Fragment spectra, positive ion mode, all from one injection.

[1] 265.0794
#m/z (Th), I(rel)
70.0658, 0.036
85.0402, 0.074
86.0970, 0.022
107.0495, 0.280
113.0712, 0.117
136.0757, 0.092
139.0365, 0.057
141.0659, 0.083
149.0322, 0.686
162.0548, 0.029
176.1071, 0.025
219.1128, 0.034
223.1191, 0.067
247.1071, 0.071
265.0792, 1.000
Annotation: [M+Na]+ of C10H14N2O5, probably Thymidine, Cc1cn(C2CC(O)C(CO)O2)c(=O)[nH]c1=O. Likely class: Pyrimidine nucleosides. Estimated probability 0.70. Observed at 5.9 min.
Peak assignments: m/z 70.0658 C4H8N+ (loss of C6H6NNaO5); m/z 85.0402 C3H5N2O+ (loss of C7H9NaO4); m/z 107.0495 C7H7O+ (loss of C3H7N2NaO4); m/z 113.0712 C5H9N2O+ (loss of C5H5NaO4); m/z 136.0757 C8H10NO+ (loss of C2H4NNaO4); m/z 139.0365 C5H8NaO3+ (loss of C5H6N2O2); m/z 141.0659 C6H9N2O2+ (loss of C4H5NaO3); m/z 149.0322 C5H6N2NaO2+ (loss of C5H8O3); m/z 162.0548 C9H8NO2+ (loss of CH6NNaO3); m/z 265.0792 precursor
Chance of each structure for C10H14N2O5 [M+Na]+: Thymidine, Cc1cn(C2CC(O)C(CO)O2)c(=O)[nH]c1=O 70%; Cc1cn(C2OCC(O)C2CO)c(=O)nc1O 4%; other 26%

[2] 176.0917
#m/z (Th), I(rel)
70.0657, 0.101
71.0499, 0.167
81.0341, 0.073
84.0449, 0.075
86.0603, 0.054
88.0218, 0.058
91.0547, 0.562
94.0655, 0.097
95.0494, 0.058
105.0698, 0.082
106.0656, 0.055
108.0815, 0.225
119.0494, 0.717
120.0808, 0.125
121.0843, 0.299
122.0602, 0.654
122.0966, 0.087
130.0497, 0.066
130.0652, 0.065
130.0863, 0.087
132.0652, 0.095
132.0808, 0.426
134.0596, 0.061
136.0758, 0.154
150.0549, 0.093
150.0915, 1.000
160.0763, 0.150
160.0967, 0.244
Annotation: Ion C7H14NO4+, likely [M+H]+ of C7H13NO4; structure open. Much of the strong signal is not assigned to this ion. Observed at 5.9 min.

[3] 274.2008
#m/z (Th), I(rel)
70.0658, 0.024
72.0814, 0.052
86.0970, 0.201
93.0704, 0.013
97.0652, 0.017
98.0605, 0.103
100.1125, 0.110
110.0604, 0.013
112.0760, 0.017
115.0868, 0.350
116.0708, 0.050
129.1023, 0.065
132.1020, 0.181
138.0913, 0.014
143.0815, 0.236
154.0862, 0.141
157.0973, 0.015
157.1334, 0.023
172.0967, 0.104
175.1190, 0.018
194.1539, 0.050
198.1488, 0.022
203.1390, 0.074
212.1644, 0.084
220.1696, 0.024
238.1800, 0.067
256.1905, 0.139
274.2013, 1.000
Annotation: Precursor loses H2O to 256.1905, 2 H2O to 238.1800. Low-mass fragments fit 172.0967 C8H14NO3+, 132.1020 C6H14NO2+, 116.0708 C5H10NO2+, 100.1125 C6H14N+, 98.0605 C5H8NO+, 86.0970 C5H12N+. Possible markers: 86.0970 (leucine or isoleucine immonium). No confident formula. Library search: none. Observed at 5.9 min.

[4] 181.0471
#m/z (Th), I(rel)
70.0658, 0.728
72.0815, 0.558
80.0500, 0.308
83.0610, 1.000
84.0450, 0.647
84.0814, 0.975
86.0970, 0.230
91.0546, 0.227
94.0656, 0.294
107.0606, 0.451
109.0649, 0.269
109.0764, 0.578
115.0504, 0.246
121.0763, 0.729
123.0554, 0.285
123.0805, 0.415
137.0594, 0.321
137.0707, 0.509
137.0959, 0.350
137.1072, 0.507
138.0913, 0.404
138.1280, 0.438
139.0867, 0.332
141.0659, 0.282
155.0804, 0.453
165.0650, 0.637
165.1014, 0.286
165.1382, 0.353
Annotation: Low-mass fragments fit 123.0554 C6H7N2O+, 115.0504 C4H7N2O2+, 109.0649 C7H9O+, 107.0606 C6H7N2+. No confident formula. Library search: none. Observed at 6.0 min.

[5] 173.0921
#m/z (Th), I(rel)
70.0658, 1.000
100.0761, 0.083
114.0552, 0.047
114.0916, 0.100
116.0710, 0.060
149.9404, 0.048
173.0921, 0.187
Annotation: Tentatively H-pro-gly-oh, O=C(O)CNC(=O)C1CCCN1 or a related isomer (C7H12N2O3, [M+H]+). Estimated probability 0.60. Observed at 6.0 min.
Peak assignments: m/z 70.0658 C4H8N+ (loss of C3H5NO3); m/z 100.0761 C5H10NO+ (loss of C2H3NO2); m/z 114.0552 C5H8NO2+ (loss of C2H5NO); m/z 114.0916 C6H12NO+ (loss of CHNO2); m/z 116.0710 C5H10NO2+ (loss of C2H3NO); m/z 173.0921 precursor
Chance of each structure for C7H12N2O3 [M+H]+: H-pro-gly-oh, O=C(O)CNC(=O)C1CCCN1 60%; other 40%

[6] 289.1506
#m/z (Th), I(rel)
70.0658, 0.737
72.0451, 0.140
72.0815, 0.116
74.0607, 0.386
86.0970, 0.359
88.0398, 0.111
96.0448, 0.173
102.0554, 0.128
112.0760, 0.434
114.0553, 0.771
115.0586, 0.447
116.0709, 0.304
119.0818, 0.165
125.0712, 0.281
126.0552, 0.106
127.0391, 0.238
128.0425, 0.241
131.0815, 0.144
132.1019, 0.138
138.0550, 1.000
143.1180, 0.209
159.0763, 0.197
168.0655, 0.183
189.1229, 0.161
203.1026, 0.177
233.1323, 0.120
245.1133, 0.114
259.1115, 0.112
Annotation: Low-mass fragments fit 168.0655 C8H10NO3+, 159.0763 C6H11N2O3+, 143.1180 C7H15N2O+, 138.0550 C7H8NO2+, 132.1019 C6H14NO2+, 131.0815 C5H11N2O2+, 127.0391 C6H7O3+, 126.0552 C6H8NO2+, 125.0712 C6H9N2O+, 119.0818 C4H11N2O2+, 116.0709 C5H10NO2+, 114.0553 C5H8NO2+, 112.0760 C6H10NO+, 102.0554 C4H8NO2+, 96.0448 C5H6NO+, 88.0398 C3H6NO2+, 86.0970 C5H12N+. Possible markers: 86.0970 (leucine or isoleucine immonium). No confident formula. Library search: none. Observed at 6.0 min.

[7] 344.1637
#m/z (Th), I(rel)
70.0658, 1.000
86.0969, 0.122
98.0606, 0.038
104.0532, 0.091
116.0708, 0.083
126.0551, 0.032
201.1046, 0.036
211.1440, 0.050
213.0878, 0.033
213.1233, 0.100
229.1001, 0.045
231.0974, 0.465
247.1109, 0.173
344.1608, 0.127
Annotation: Tentatively Met-Pro-Pro, CSCCC(N)C(=O)N1CCCC1C(=O)N1CCCC1C(=O)O or a related isomer (C15H25N3O4S, [M+H]+). Likely class: Polypeptides. Estimated probability 0.52. Observed at 6.1 min.
Peak assignments: m/z 70.0658 C4H8N+; m/z 86.0969 C5H12N+; m/z 104.0532 C4H10NS+; m/z 116.0708 C5H10NO2+; m/z 211.1440 C11H19N2O2+ (loss of C4H7NO2S); m/z 213.1233 C10H17N2O3+ (loss of C5H9NOS); m/z 229.1001 C10H17N2O2S+ (loss of C5H9NO2); m/z 247.1109 C10H19N2O3S+ (loss of C5H7NO); m/z 344.1608 precursor
Chance of each structure for C15H25N3O4S [M+H]+: Met-Pro-Pro, CSCCC(N)C(=O)N1CCCC1C(=O)N1CCCC1C(=O)O 44%; other 56%

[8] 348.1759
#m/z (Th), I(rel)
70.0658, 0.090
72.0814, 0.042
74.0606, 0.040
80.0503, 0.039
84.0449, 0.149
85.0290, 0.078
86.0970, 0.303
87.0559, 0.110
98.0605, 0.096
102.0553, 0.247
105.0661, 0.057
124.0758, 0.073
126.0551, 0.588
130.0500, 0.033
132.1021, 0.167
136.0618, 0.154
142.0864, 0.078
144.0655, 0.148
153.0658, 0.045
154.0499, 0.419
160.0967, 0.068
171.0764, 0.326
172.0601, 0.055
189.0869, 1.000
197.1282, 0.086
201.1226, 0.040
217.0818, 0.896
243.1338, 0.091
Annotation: Tentatively Ser-Glu-Ile, CCC(C)C(NC(=O)C(CCC(=O)O)NC(=O)C(N)CO)C(=O)O or a related isomer (C14H25N3O7, [M+H]+). Likely class: Carboxylic acids and derivatives. Estimated probability 0.52. Observed at 6.1 min.
Peak assignments: m/z 70.0658 C4H8N+; m/z 72.0814 C4H10N+; m/z 74.0606 C3H8NO+; m/z 84.0449 C4H6NO+; m/z 85.0290 C4H5O2+; m/z 86.0970 C5H12N+; m/z 87.0559 C3H7N2O+; m/z 98.0605 C5H8NO+; m/z 102.0553 C4H8NO2+; m/z 105.0661 C3H9N2O2+; m/z 124.0758 C7H10NO+; m/z 126.0551 C6H8NO2+; m/z 132.1021 C6H14NO2+; m/z 142.0864 C7H12NO2+; m/z 144.0655 C6H10NO3+; m/z 153.0658 C7H9N2O2+ (loss of C7H17NO5); m/z 154.0499 C7H8NO3+ (loss of C7H18N2O4); m/z 160.0967 C7H14NO3+ (loss of C7H12N2O4); m/z 171.0764 C7H11N2O3+ (loss of C7H15NO4); m/z 172.0601 C7H10NO4+ (loss of C7H16N2O3); m/z 189.0869 C7H13N2O4+ (loss of C7H13NO3); m/z 197.1282 C10H17N2O2+ (loss of C4H9NO5); m/z 217.0818 C8H13N2O5+ (loss of C6H13NO2); m/z 243.1338 C11H19N2O4+ (loss of C3H7NO3)
Chance of each structure for C14H25N3O7 [M+H]+: Ser-Glu-Leu, CC(C)CC(NC(=O)C(CCC(=O)O)NC(=O)C(N)CO)C(=O)O 24%; Ser-Glu-Ile, CCC(C)C(NC(=O)C(CCC(=O)O)NC(=O)C(N)CO)C(=O)O 7%; other 69%

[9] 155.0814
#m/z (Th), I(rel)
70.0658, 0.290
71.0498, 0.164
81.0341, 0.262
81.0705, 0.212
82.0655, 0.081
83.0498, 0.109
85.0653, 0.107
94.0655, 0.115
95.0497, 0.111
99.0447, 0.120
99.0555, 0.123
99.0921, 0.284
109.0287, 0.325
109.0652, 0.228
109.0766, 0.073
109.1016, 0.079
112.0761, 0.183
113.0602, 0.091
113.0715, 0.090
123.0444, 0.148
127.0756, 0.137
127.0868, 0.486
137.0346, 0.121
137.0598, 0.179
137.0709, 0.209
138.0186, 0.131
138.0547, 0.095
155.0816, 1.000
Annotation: [M+H]+ of C7H10N2O2; probably Cyclo-prolylglycine, O=C1NCC(=O)N2CCCC12 or a near isomer. Estimated probability 0.78. Observed at 6.1 min.
Peak assignments: m/z 70.0658 C4H8N+ (loss of C3H3NO2); m/z 71.0498 C4H7O+ (loss of C3H4N2O); m/z 81.0341 C5H5O+ (loss of C2H6N2O); m/z 81.0705 C6H9+ (loss of CH2N2O2); m/z 82.0655 C5H8N+ (loss of C2H3NO2); m/z 83.0498 C5H7O+ (loss of C2H4N2O); m/z 85.0653 C5H9O+ (loss of C2H2N2O); m/z 94.0655 C6H8N+ (loss of CH3NO2); m/z 95.0497 C6H7O+ (loss of CH4N2O); m/z 99.0447 C5H7O2+ (loss of C2H4N2); m/z 99.0555 C4H7N2O+ (loss of C3H4O); m/z 99.0921 C5H11N2+ (loss of C2O2); m/z 109.0287 C6H5O2+ (loss of CH6N2); m/z 109.0766 C6H9N2+ (loss of CH2O2); m/z 112.0761 C6H10NO+ (loss of HNCO); m/z 113.0602 C6H9O2+ (loss of CH2N2); m/z 113.0715 C5H9N2O+ (loss of C2H2O); m/z 127.0868 C6H11N2O+ (loss of CO); m/z 137.0709 C7H9N2O+ (loss of H2O); m/z 138.0547 C7H8NO2+ (loss of NH3); m/z 155.0816 precursor
Chance of each structure for C7H10N2O2 [M+H]+: Cyclo-prolylglycine, O=C1NCC(=O)N2CCCC12 78%; 3-propylidenepiperazine-2,5-dione, CCC=C1NC(=O)CNC1=O 6%; 3-ethylidene-6-methylpiperazine-2,5-dione, CC=C1NC(=O)C(C)NC1=O 3%; other 13%

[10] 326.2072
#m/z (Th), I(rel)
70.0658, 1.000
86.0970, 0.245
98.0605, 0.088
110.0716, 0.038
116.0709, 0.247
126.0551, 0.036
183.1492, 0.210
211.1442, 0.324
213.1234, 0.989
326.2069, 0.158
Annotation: Tentatively Ile-Pro-Pro, CCC(C)C(N)C(=O)N1CCCC1C(=O)N1CCCC1C(=O)O or a related isomer (C16H27N3O4, [M+H]+). Likely class: Polypeptides. Estimated probability 0.52. Observed at 6.2 min.
Peak assignments: m/z 70.0658 C4H8N+; m/z 86.0970 C5H12N+; m/z 98.0605 C5H8NO+; m/z 116.0709 C5H10NO2+; m/z 183.1492 C10H19N2O+ (loss of C6H9NO3); m/z 211.1442 C11H19N2O2+ (loss of C5H9NO2); m/z 213.1234 C10H17N2O3+ (loss of C6H11NO); m/z 326.2069 precursor
Chance of each structure for C16H27N3O4 [M+H]+: Ile-Pro-Pro, CCC(C)C(N)C(=O)N1CCCC1C(=O)N1CCCC1C(=O)O 35%; Leu-Pro-Pro, CC(C)CC(N)C(=O)N1CCCC1C(=O)N1CCCC1C(=O)O 13%; other 52%

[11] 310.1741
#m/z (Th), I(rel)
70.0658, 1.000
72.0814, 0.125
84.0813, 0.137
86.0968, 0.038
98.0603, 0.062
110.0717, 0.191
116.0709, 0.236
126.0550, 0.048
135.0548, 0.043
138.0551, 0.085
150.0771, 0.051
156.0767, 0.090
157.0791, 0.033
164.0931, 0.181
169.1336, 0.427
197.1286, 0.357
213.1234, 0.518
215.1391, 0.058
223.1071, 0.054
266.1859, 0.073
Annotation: Tentative composition C13H25N3NaO4+. The call may need more than this one scan. Estimated probability 0.53. Observed at 6.2 min.
Peak assignments: m/z 70.0658 C4H8N+; m/z 72.0814 C4H10N+; m/z 84.0813 C5H10N+; m/z 98.0603 C5H8NO+; m/z 110.0717 C5H8N3+; m/z 116.0709 C5H10NO2+ (loss of C8H15N2NaO2); m/z 126.0550 C6H8NO2+ (loss of C7H17N2NaO2); m/z 135.0548 C7H7N2O+ (loss of C6H18NNaO3); m/z 138.0551 C7H8NO2+ (loss of C6H17N2NaO2); m/z 150.0771 C5H12NO4+ (loss of C8H13N2Na); m/z 156.0767 C6H10N3O2+ (loss of C7H15NaO2); m/z 169.1336 C9H17N2O+ (loss of C4H8NNaO3); m/z 197.1286 C10H17N2O2+ (loss of C3H8NNaO2); m/z 213.1234 C10H17N2O3+ (loss of C3H8NNaO); m/z 215.1391 C10H19N2O3+ (loss of C3H6NNaO); m/z 223.1071 C11H15N2O3+ (loss of C2H10NNaO)

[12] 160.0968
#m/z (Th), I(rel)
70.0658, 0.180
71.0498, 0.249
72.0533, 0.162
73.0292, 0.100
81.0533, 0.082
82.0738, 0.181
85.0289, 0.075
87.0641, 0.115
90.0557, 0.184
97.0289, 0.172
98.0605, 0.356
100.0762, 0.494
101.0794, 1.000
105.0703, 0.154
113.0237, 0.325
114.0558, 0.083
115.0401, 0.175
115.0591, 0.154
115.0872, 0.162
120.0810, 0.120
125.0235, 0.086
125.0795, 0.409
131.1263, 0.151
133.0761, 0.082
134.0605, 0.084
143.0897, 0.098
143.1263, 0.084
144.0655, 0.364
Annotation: Ion C7H14NO3+, likely [M+H]+ of C7H13NO3; structure open. Much of the strong signal is not assigned to this ion. Observed at 6.2 min.

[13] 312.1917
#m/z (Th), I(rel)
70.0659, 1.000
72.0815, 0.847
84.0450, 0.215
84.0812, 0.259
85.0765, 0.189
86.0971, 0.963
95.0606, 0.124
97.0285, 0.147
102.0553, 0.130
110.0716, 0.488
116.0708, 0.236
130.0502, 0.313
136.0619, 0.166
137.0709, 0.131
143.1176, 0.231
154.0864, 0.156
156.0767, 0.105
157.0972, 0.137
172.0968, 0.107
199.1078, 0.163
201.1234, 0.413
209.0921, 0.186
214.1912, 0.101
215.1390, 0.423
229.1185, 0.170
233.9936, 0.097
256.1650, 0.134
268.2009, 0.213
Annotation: [M+H]+ of C15H25N3O4; probably Val-pro-pro, CC(C)C(N)C(=O)N1CCCC1C(=O)N1CCCC1C(=O)O or a near isomer. This scan alone may not settle the call. Estimated probability 0.82. Observed at 6.3 min.
Peak assignments: m/z 70.0659 C4H8N+; m/z 72.0815 C4H10N+; m/z 84.0450 C4H6NO+; m/z 84.0812 C5H10N+; m/z 85.0765 C4H9N2+; m/z 86.0971 C5H12N+; m/z 95.0606 C5H7N2+; m/z 97.0285 C5H5O2+; m/z 102.0553 C4H8NO2+; m/z 110.0716 C5H8N3+; m/z 116.0708 C5H10NO2+ (loss of C10H16N2O2); m/z 130.0502 C5H8NO3+ (loss of C10H18N2O); m/z 137.0709 C7H9N2O+ (loss of C8H17NO3); m/z 143.1176 C7H15N2O+ (loss of C8H11NO3); m/z 154.0864 C8H12NO2+ (loss of C7H14N2O2); m/z 156.0767 C6H10N3O2+ (loss of C9H16O2); m/z 157.0972 C7H13N2O2+ (loss of C8H13NO2); m/z 172.0968 C8H14NO3+ (loss of C7H12N2O); m/z 199.1078 C9H15N2O3+ (loss of C6H11NO); m/z 201.1234 C9H17N2O3+ (loss of C6H9NO); m/z 209.0921 C10H13N2O3+ (loss of C5H13NO); m/z 214.1912 C11H24N3O+ (loss of C4H2O3); m/z 215.1390 C10H19N2O3+ (loss of C5H7NO); m/z 229.1185 C10H17N2O4+ (loss of C5H9N); m/z 256.1650 C12H22N3O3+ (loss of C3H4O)
Chance of each structure for C15H25N3O4 [M+H]+: Val-pro-pro, CC(C)C(N)C(=O)N1CCCC1C(=O)N1CCCC1C(=O)O 82%; other 18%

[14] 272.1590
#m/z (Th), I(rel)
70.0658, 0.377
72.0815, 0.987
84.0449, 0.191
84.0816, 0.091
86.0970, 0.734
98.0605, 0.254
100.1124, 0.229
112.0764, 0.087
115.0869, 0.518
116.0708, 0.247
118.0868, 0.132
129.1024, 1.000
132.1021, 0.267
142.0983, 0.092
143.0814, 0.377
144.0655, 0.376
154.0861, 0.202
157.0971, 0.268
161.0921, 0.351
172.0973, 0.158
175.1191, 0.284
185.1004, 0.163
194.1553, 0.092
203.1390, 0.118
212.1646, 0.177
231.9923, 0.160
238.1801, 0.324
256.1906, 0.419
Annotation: Low-mass fragments fit 172.0973 C8H14NO3+, 161.0921 C6H13N2O3+, 157.0971 C7H13N2O2+, 154.0861 C8H12NO2+, 144.0655 C6H10NO3+, 143.0814 C6H11N2O2+, 132.1021 C6H14NO2+, 129.1024 C6H13N2O+, 118.0868 C5H12NO2+, 116.0708 C5H10NO2+, 115.0869 C5H11N2O+, 100.1124 C6H14N+, 98.0605 C5H8NO+, 86.0970 C5H12N+. Possible markers: 86.0970 (leucine or isoleucine immonium). No confident formula. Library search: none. Observed at 6.3 min.

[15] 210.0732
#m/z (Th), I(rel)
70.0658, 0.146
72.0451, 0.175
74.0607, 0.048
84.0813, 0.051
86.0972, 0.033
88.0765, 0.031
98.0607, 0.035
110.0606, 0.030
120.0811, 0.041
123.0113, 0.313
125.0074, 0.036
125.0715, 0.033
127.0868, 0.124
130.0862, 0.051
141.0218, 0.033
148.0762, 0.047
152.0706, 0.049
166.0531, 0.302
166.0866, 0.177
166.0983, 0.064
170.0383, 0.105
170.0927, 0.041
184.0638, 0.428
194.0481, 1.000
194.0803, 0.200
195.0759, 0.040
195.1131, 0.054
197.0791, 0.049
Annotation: Ion formula C8H13NNaO4+; adduct and structure open. This ion alone may not settle the call. Much of the strong signal is not assigned to this ion. Observed at 6.3 min.

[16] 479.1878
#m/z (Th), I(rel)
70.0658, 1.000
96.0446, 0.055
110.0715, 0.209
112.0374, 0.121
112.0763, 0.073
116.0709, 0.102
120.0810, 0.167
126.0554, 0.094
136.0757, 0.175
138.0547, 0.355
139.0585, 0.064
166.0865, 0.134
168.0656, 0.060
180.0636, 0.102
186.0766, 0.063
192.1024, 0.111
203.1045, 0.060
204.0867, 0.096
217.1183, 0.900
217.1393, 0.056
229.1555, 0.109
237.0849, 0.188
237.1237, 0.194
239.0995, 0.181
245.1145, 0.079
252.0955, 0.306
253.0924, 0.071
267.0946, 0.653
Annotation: Tentative composition C19H31N2O12+. The call may need more than this one scan. Estimated probability 0.72. Observed at 6.4 min.
Peak assignments: m/z 70.0658 C4H8N+; m/z 96.0446 C5H6NO+; m/z 112.0763 C6H10NO+; m/z 116.0709 C5H10NO2+; m/z 120.0810 C8H10N+; m/z 126.0554 C6H8NO2+; m/z 136.0757 C8H10NO+; m/z 138.0547 C7H8NO2+; m/z 166.0865 C9H12NO2+; m/z 168.0656 C8H10NO3+; m/z 186.0766 C8H12NO4+; m/z 192.1024 C11H14NO2+; m/z 204.0867 C8H14NO5+; m/z 217.1183 C9H17N2O4+; m/z 229.1555 C11H21N2O3+; m/z 237.1237 C12H17N2O3+; m/z 253.0924 C9H17O8+
Chance of each structure: (NAG)(NAM)-None, CC(=O)NC1C(OC2C(CO)OC(O)C(NC(C)=O)C2OC(C)C(=O)O)OC(CO)C(O)C1O as [M+H-H2O]+ 9%; (NAG)(anNAM)-None, CC(=O)NC1C(OC2C3COC(O3)C(NC(C)=O)C2OC(C)C(=O)O)OC(CO)C(O)C1O as [M+H]+ 3%; other 88%

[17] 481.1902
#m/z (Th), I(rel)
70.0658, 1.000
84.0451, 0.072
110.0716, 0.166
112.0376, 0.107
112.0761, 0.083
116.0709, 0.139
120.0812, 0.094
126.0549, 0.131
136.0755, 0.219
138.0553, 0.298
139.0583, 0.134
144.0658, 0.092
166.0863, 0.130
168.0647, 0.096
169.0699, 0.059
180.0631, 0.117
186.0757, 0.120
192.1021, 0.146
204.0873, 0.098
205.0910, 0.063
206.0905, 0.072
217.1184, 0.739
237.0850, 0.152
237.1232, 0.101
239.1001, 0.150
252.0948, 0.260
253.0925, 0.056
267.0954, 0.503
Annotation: Low-mass fragments fit 144.0658 C6H10NO3+, 138.0553 C7H8NO2+, 136.0755 C8H10NO+, 126.0549 C6H8NO2+, 120.0812 C8H10N+, 116.0709 C5H10NO2+, 112.0761 C6H10NO+, 110.0716 C5H8N3+. Possible markers: 136.0755 (tyrosine immonium), 110.0716 (histidine immonium). No confident formula. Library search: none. Observed at 6.4 min.

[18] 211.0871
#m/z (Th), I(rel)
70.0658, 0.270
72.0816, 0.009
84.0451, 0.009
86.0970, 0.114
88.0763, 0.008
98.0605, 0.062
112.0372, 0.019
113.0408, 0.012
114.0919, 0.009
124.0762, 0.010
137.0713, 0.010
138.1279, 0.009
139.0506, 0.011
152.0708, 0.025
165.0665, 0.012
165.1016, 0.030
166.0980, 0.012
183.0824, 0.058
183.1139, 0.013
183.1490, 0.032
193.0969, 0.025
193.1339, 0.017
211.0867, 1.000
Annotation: Tentative composition C13H11N2O+. The call may need more than this one scan. Observed at 6.5 min.

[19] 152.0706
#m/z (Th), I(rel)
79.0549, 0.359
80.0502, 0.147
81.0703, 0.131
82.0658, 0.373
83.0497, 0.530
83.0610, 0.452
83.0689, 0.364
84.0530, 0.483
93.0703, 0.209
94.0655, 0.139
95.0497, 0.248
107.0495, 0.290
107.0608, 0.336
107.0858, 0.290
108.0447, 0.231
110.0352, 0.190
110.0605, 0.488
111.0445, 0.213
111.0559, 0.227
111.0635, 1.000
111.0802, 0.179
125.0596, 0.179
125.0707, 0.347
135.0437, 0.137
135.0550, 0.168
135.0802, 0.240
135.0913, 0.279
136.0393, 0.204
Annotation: Ion formula C8H10NO2+; adduct and structure open. Observed at 6.7 min.

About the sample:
Species: Streptomyces clavuligerus
Study design: Streptomyces clavuligerus wild type and strains overexpressing frr, rpsL or rpsL variants (K88E, L90K, R94G) were grown on solid media and extracted with methanol or ethyl acetate. Untargeted LC-MS/MS and molecular networking were used to find specialized metabolites, including ones from silent gene clusters.
Strain: ATCC 27064
Data set: Streptomyces clavuligerus Lab
